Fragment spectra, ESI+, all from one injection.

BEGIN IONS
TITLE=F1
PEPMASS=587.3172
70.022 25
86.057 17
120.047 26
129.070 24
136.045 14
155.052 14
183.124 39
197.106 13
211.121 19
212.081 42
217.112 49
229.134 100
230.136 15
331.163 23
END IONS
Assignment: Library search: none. No confident formula. It comes off at 3.1 min.

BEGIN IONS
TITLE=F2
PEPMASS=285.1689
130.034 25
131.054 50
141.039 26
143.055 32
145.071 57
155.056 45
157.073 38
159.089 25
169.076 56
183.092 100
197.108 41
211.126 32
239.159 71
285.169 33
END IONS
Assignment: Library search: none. No confident formula. It comes off at 3.2 min.

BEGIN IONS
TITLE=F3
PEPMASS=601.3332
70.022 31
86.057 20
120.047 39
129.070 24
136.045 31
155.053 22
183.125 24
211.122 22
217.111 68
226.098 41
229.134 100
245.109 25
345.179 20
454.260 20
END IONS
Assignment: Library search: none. No confident formula. It comes off at 3.2 min.

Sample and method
Sample origin: Paenibacillus
Mass spectrometer: impact HD
Preparation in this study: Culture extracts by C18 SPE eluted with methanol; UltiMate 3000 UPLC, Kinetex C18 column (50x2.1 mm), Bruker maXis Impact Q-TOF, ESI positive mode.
Sample: medium: Nutrient Broth; time: 96 h; material: bacterial culture extract; treatment: coffee extract
Data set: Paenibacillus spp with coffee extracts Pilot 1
